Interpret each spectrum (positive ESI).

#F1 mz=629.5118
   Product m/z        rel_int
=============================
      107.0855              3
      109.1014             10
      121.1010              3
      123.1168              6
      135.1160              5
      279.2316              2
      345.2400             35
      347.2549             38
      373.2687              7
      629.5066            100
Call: Low-mass fragments fit 123.1168 C9H15+, 109.1014 C8H13+, 107.0855 C8H11+. No confident formula. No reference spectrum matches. RT = 8.9 min

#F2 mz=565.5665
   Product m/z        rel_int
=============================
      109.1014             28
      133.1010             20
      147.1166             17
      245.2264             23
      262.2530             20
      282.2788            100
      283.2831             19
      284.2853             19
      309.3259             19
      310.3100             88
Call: Low-mass fragments fit 147.1166 C11H15+, 133.1010 C10H13+, 109.1014 C8H13+. No confident formula. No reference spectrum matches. RT = 8.9 min

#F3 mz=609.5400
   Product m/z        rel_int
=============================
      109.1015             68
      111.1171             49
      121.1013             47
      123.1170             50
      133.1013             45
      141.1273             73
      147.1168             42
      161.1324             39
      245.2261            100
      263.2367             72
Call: Low-mass fragments fit 161.1324 C12H17+, 147.1168 C11H15+, 141.1273 C9H17O+, 133.1013 C10H13+, 123.1170 C9H15+, 111.1171 C8H15+, 109.1015 C8H13+. No confident formula. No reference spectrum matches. RT = 8.9 min

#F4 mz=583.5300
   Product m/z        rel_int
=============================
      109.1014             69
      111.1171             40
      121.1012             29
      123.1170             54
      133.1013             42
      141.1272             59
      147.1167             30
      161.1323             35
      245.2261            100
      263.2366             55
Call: Low-mass fragments fit 161.1323 C12H17+, 147.1167 C11H15+, 141.1272 C9H17O+, 133.1013 C10H13+, 123.1170 C9H15+, 111.1171 C8H15+, 109.1014 C8H13+. No confident formula. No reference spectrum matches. RT = 8.9 min

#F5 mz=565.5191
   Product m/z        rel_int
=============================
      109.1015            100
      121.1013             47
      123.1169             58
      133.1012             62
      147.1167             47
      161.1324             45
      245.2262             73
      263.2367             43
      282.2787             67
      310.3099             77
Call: Low-mass fragments fit 161.1324 C12H17+, 147.1167 C11H15+, 133.1012 C10H13+, 123.1169 C9H15+, 109.1015 C8H13+. No confident formula. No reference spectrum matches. RT = 9.0 min

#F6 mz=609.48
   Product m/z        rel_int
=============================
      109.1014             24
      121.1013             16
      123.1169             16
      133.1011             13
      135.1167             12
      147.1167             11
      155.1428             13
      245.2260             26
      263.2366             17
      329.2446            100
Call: Low-mass fragments fit 155.1428 C10H19O+, 147.1167 C11H15+, 135.1167 C10H15+, 133.1011 C10H13+, 123.1169 C9H15+, 109.1014 C8H13+. No confident formula. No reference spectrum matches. RT = 9.0 min

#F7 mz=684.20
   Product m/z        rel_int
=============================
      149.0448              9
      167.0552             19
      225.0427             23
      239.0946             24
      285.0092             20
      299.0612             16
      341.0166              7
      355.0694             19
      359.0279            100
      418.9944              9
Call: Likely siloxane background ion. Estimated probability 0.95. RT = 9.0 min

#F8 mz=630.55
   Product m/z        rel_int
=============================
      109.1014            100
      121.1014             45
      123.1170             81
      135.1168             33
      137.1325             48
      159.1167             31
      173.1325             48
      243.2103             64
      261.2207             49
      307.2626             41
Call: Low-mass fragments fit 173.1325 C13H17+, 159.1167 C12H15+, 137.1325 C10H17+, 135.1168 C10H15+, 123.1170 C9H15+, 109.1014 C8H13+. No confident formula. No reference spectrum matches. RT = 9.0 min

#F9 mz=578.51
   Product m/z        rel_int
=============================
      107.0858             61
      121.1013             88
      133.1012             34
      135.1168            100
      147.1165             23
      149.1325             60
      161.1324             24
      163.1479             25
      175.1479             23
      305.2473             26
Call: Low-mass fragments fit 163.1479 C12H19+, 161.1324 C12H17+, 149.1325 C11H17+, 147.1165 C11H15+, 135.1168 C10H15+, 133.1012 C10H13+, 107.0858 C8H11+. No confident formula. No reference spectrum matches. RT = 9.1 min

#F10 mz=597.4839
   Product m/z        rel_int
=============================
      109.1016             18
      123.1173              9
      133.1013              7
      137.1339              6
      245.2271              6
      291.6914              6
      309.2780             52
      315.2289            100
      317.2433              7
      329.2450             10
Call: Low-mass fragments fit 133.1013 C10H13+, 123.1173 C9H15+, 109.1016 C8H13+. No confident formula. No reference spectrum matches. RT = 9.2 min

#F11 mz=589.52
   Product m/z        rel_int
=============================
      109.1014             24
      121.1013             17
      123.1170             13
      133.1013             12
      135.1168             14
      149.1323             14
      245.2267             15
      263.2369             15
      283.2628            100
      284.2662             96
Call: Low-mass fragments fit 149.1323 C11H17+, 135.1168 C10H15+, 133.1013 C10H13+, 123.1170 C9H15+, 109.1014 C8H13+. No confident formula. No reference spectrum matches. RT = 9.2 min

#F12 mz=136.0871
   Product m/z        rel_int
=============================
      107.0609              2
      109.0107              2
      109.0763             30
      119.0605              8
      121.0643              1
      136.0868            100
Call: Low-mass fragments fit 119.0605 C7H7N2+, 109.0763 C6H9N2+, 107.0609 C6H7N2+. No confident formula. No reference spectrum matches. RT = 9.2 min

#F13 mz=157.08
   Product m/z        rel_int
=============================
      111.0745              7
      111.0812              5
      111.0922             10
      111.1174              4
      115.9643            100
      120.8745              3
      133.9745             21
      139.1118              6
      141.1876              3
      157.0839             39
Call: Ion formula probably C6H10N3O2+. What was isolated is the M+1 isotope of that ion. RT = 9.3 min

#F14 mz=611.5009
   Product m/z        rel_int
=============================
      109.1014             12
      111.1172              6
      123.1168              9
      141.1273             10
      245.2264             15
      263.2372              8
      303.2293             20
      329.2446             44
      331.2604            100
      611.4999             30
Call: Low-mass fragments fit 141.1273 C9H17O+, 123.1168 C9H15+, 111.1172 C8H15+, 109.1014 C8H13+. No confident formula. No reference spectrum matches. RT = 9.3 min

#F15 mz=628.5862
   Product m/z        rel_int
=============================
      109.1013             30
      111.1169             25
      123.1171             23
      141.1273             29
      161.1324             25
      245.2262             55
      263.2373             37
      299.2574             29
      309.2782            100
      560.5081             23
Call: Low-mass fragments fit 161.1324 C12H17+, 141.1273 C9H17O+, 123.1171 C9H15+, 111.1169 C8H15+, 109.1013 C8H13+. No confident formula. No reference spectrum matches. RT = 9.3 min

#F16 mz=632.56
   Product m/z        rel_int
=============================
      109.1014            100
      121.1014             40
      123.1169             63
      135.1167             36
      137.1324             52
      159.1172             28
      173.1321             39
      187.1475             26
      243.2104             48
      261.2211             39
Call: Low-mass fragments fit 173.1321 C13H17+, 159.1172 C12H15+, 137.1324 C10H17+, 135.1167 C10H15+, 123.1169 C9H15+, 109.1014 C8H13+. No confident formula. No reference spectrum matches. RT = 9.3 min

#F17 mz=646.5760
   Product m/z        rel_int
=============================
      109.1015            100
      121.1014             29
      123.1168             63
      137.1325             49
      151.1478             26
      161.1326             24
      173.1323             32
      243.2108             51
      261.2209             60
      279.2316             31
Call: Low-mass fragments fit 173.1323 C13H17+, 161.1326 C12H17+, 151.1478 C11H19+, 137.1325 C10H17+, 123.1168 C9H15+, 109.1015 C8H13+. No confident formula. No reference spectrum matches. RT = 9.5 min

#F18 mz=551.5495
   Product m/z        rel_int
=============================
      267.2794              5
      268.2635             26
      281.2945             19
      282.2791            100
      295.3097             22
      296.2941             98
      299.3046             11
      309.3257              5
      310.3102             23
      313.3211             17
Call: No confident formula. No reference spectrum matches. RT = 9.6 min

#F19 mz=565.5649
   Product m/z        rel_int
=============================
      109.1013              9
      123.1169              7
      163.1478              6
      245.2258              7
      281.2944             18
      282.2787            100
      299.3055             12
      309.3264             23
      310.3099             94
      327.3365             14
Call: Low-mass fragments fit 163.1478 C12H19+, 123.1169 C9H15+, 109.1013 C8H13+. No confident formula. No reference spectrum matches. RT = 9.6 min

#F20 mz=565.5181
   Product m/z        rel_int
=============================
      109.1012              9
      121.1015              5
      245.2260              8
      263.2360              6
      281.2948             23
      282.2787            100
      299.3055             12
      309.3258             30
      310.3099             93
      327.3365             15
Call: Low-mass fragments fit 109.1012 C8H13+. No confident formula. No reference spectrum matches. RT = 9.6 min

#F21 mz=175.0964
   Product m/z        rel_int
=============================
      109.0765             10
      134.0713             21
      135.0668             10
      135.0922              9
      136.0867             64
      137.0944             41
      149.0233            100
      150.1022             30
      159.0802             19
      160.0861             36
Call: Low-mass fragments fit 136.0867 C7H10N3+, 134.0713 C7H8N3+, 109.0765 C6H9N2+. No confident formula. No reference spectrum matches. RT = 9.6 min

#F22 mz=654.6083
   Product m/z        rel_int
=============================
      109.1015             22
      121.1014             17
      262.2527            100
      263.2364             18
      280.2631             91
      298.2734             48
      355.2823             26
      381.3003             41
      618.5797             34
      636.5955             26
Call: Low-mass fragments fit 109.1015 C8H13+. No confident formula. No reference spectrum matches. RT = 9.7 min

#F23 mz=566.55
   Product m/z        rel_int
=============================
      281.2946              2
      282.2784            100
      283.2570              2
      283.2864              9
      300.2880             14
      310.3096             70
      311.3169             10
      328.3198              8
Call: No confident formula. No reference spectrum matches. RT = 9.8 min

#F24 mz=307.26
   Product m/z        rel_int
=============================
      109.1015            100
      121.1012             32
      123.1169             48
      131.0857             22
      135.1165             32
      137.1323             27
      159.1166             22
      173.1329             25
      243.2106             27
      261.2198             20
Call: No confident formula. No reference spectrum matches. RT = 9.8 min

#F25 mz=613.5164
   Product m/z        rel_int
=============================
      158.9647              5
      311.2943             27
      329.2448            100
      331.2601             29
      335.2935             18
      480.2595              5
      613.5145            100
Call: No confident formula. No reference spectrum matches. RT = 9.9 min

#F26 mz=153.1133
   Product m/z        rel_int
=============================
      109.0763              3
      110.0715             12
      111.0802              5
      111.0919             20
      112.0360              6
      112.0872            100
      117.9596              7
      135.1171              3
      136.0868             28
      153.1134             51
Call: Low-mass fragments fit 136.0868 C7H10N3+, 111.0919 C6H11N2+. No confident formula. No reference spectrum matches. RT = 9.9 min

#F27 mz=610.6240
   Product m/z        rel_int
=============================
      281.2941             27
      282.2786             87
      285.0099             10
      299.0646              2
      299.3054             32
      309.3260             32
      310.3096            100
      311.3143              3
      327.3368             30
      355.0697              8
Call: No confident formula. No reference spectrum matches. RT = 10.0 min

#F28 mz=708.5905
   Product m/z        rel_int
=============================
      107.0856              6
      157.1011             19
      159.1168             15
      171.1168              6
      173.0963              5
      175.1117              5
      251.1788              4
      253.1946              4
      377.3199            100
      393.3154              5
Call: Low-mass fragments fit 171.1168 C13H15+, 159.1168 C12H15+, 157.1011 C12H13+, 107.0856 C8H11+. No confident formula. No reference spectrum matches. RT = 10.1 min

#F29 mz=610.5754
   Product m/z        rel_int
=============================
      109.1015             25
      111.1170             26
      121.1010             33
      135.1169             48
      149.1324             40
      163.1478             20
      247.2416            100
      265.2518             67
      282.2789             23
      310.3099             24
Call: Low-mass fragments fit 163.1478 C12H19+, 149.1324 C11H17+, 135.1169 C10H15+, 111.1170 C8H15+, 109.1015 C8H13+. No confident formula. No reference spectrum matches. RT = 10.2 min

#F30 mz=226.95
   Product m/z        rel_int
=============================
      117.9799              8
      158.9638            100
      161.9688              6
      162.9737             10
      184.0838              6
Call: Likely inorganic or metal-containing ion. Estimated probability 0.80. RT = 10.3 min

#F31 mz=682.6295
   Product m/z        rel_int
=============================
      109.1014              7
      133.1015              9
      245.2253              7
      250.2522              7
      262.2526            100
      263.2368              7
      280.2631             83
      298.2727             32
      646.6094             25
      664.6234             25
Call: Low-mass fragments fit 133.1015 C10H13+, 109.1014 C8H13+. No confident formula. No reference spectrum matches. RT = 10.8 min

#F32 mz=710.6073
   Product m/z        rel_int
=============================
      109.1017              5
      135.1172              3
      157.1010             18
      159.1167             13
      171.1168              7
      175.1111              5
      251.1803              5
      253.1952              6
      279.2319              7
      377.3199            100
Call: Low-mass fragments fit 171.1168 C13H15+, 159.1167 C12H15+, 157.1010 C12H13+, 109.1017 C8H13+. No confident formula. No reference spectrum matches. RT = 10.9 min

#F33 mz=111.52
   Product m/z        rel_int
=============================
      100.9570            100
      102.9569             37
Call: Likely inorganic or metal-containing ion. This scan alone may not settle the call. Estimated probability 0.78. RT = 11.2 min

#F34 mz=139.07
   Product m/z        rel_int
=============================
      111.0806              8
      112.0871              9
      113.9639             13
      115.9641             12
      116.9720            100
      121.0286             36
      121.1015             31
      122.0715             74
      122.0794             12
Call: No confident formula. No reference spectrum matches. RT = 11.3 min

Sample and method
Organisms in the study include: Homo sapiens, Felis catus
MS platform: qExactive
Extract: 70% methanol swab extract
Method: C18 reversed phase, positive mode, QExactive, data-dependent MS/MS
Dataset: Fermentation Festival Samples GNPS
Accession: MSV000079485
